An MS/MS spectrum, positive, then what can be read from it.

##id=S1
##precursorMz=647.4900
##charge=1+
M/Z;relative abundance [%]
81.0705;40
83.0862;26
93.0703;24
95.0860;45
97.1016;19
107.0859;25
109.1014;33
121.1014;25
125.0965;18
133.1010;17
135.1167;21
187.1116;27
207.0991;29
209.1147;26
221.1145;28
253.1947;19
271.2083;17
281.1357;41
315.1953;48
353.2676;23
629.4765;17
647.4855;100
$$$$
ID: Low-mass fragments fit 109.1014 C8H13+, 107.0859 C8H11+, 97.1016 C7H13+, 95.0860 C7H11+, 93.0703 C7H9+, 83.0862 C6H11+, 81.0705 C6H9+. Ranked ion formulas (unconfirmed): C37H68NaO7+ (score 0.10, explains 100%). Eluted at 352 s.

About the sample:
Source given for the study: Homo sapiens
MS platform: Q Exactive
Preparation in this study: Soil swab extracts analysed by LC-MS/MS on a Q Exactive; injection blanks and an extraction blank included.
Sample metadata: setting: pine forest; material: soil beneath corpse left hip; health: post rupture; time: 14 days since placement; treatment: corpse decomposition
Title: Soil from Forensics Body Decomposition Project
